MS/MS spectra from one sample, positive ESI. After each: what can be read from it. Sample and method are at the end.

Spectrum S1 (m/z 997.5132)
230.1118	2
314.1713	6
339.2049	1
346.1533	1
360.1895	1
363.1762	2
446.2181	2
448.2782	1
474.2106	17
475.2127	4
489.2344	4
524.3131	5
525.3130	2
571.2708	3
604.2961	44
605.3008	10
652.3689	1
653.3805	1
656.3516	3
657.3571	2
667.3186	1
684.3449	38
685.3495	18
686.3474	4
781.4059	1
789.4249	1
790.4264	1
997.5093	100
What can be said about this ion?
Best ion formula, uncertain: C46H69N12O13+. Estimated probability 0.58. RT = 173 s

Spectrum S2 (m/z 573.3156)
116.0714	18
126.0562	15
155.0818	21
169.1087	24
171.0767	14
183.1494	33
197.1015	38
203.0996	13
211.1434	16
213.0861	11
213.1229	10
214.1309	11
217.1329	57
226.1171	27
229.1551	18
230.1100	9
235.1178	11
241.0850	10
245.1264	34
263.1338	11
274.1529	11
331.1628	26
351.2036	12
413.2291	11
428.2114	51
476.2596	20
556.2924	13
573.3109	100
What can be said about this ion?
Likely formula C27H40N8O6 ([M+H]+, ion C27H41N8O6+). Class: Polypeptides. This scan alone may not settle the call. Estimated probability 0.92. RT = 172 s.
Assigned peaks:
116.0714 C5H10NO2+
126.0562 C6H8NO2+
155.0818 C7H11N2O2+
169.1087 C7H13N4O+
171.0767 C7H11N2O3+
183.1494 C10H19N2O+
214.1309 C8H16N5O2+
217.1329 C13H17N2O+
229.1551 C11H21N2O3+
476.2596 C22H34N7O5+
556.2924 C27H38N7O6+
573.3109 precursor

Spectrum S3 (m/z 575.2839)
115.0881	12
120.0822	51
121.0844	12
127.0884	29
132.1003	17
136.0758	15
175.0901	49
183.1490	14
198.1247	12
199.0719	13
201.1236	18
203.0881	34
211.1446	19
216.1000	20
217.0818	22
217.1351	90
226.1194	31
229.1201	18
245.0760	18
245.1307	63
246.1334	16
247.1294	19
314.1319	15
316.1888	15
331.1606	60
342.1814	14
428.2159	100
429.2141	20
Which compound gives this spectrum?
Tentatively NC(=O)CCC(NC(=O)C1CCCN1C(=O)C1CCCN1C(=O)C(N)Cc1ccccc1)C(=O)NC(CO)C(=O)O or a related isomer (C27H38N6O8, [M+H]+). Class: Polypeptides. Estimated probability 0.51. RT = 176 s.
Assigned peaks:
115.0881 C5H11N2O+
120.0822 C8H10N+
127.0884 C6H11N2O+
136.0758 C8H10NO+
183.1490 C10H19N2O+
198.1247 C9H16N3O2+
201.1236 C9H17N2O3+
211.1446 C11H19N2O2+
217.1351 C13H17N2O+
226.1194 C10H16N3O3+
Ranked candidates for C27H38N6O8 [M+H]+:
NC(=O)CCC(NC(=O)C1CCCN1C(=O)C1CCCN1C(=O)C(N)Cc1ccccc1)C(=O)NC(CO)C(=O)O (0.35)
CC(NC(=O)CNC(=O)C1CCCN1C(=O)C1CCCN1C(=O)C(N)Cc1ccccc1)C(=O)NC(CO)C(=O)O (in silico) (0.05)
not listed (0.60)

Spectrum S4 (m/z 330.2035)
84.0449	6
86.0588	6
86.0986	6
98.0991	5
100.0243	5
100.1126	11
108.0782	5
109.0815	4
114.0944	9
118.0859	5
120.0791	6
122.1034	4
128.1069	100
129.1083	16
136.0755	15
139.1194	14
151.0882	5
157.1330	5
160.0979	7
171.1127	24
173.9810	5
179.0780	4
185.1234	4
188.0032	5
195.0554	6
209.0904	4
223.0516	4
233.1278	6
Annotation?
Best ion formula, uncertain: C15H28N3O5+. The call may need more than this one scan. Estimated probability 0.62. RT = 172 s.
Assigned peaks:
84.0449 C4H6NO+
86.0588 C4H8NO+
100.1126 C6H14N+
118.0859 C5H12NO2+
120.0791 C8H10N+
128.1069 C7H14NO+
136.0755 C8H10NO+
151.0882 C8H11N2O+
157.1330 C8H17N2O+
160.0979 C7H14NO3+
171.1127 C8H15N2O2+
233.1278 C13H17N2O2+

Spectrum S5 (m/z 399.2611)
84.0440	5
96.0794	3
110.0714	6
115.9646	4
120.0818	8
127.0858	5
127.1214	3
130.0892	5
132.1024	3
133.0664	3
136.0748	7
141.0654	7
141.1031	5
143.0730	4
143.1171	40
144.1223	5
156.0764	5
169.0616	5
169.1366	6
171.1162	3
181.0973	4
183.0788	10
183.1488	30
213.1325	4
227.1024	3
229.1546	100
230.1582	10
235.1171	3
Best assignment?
Likely formula C19H34N4O5 ([M+H]+, ion C19H35N4O5+). Estimated probability 0.83. RT = 172 s.
Assigned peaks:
84.0440 C4H6NO+
110.0714 C5H8N3+
120.0818 C8H10N+
127.0858 C6H11N2O+
136.0748 C8H10NO+
141.0654 C6H9N2O2+
141.1031 C7H13N2O+
143.1171 C7H15N2O+
156.0764 C6H10N3O2+
169.0616 C7H9N2O3+
183.1488 C10H19N2O+
229.1546 C11H21N2O3+
Ranked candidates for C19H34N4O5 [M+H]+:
CCC(C)C(NC(=O)C1CCCN1C(=O)C(NC(=O)C(C)N)C(C)C)C(=O)O (0.19)
CCC(C)C(NC(=O)C1CCCN1C(=O)C(NC(=O)CN)C(C)CC)C(=O)O (in silico) (0.05)
CCC(C)C(NC(=O)C1CCCN1C(=O)C(CC(C)C)NC(=O)CN)C(=O)O (in silico) (0.03)
not listed (0.73)

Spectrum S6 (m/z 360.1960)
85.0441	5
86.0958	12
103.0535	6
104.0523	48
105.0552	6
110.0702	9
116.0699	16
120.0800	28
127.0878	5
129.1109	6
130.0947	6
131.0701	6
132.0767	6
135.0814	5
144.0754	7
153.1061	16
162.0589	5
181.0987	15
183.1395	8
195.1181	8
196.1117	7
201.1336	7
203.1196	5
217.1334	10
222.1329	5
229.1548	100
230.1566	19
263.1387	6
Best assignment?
Likely formula C16H29N3O4S ([M+H]+, ion C16H30N3O4S+). This scan alone may not settle the call. Estimated probability 0.86. RT = 174 s.
Assigned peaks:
86.0958 C5H12N+
103.0535 C8H7+
104.0523 C4H10NS+
110.0702 C5H8N3+
116.0699 C5H10NO2+
120.0800 C8H10N+
127.0878 C6H11N2O+
131.0701 C6H11O3+
132.0767 C4H10N3O2+
135.0814 C9H11O+
144.0754 C5H10N3O2+
162.0589 C6H12NO2S+
183.1395 C11H19O2+
203.1196 C9H19N2OS+
217.1334 C13H17N2O+
222.1329 C13H20NS+
229.1548 C11H21N2O3+
263.1387 C14H19N2O3+
Ranked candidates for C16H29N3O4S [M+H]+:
Met-Pro-Ile, CCC(C)C(NC(=O)C1CCCN1C(=O)C(N)CCSC)C(=O)O (0.21)
Met-Pro-Leu, CSCCC(N)C(=O)N1CCCC1C(=O)NC(CC(C)C)C(=O)O (0.17)
not listed (0.62)

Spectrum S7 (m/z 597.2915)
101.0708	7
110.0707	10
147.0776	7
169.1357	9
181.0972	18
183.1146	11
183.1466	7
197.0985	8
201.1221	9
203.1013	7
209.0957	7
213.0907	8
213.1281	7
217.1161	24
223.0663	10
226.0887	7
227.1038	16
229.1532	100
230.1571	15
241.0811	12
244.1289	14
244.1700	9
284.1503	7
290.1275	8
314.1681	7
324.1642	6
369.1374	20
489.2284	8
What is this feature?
Likely formula C26H40N6O10 ([M+H]+, ion C26H41N6O10+). This scan alone may not settle the call. Estimated probability 0.81. RT = 171 s.
Assigned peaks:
101.0708 C4H9N2O+
110.0707 C5H8N3+
147.0776 C5H11N2O3+
181.0972 C9H13N2O2+
183.1146 C9H15N2O2+
209.0957 C15H13O+
223.0663 C5H11N4O6+
226.0887 C14H12NO2+
229.1532 C11H21N2O3+
244.1289 C10H18N3O4+
244.1700 C16H22NO+

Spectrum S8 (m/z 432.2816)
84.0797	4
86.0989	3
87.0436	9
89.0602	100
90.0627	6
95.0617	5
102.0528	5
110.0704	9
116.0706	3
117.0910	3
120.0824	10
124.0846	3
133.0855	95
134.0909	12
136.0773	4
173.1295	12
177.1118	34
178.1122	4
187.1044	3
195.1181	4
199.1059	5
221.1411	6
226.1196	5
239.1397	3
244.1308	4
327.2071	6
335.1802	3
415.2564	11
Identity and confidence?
[M+NH4]+ of C18H38O10, probably Nonaethylene glycol, OCCOCCOCCOCCOCCOCCOCCOCCOCCO. Class: Organooxygen compounds. Estimated probability 0.83. RT = 176 s.
Assigned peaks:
87.0436 C4H7O2+
89.0602 C4H9O2+ (piece *CCOCCO)
133.0855 C6H13O3+ (piece *CCOCCOCCO)
177.1118 C8H17O4+ (piece *CCOCCOCCOCCO)
415.2564 C18H39O10+
Ranked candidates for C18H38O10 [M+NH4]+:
Nonaethylene glycol, OCCOCCOCCOCCOCCOCCOCCOCCOCCO (0.83)
not listed (0.17)

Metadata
MS platform: maXis
Run details: time: 3 h; treatment: Cholic acid; setting: bioreactor
Data set: Bile Acid Bioreactor Samples
Repository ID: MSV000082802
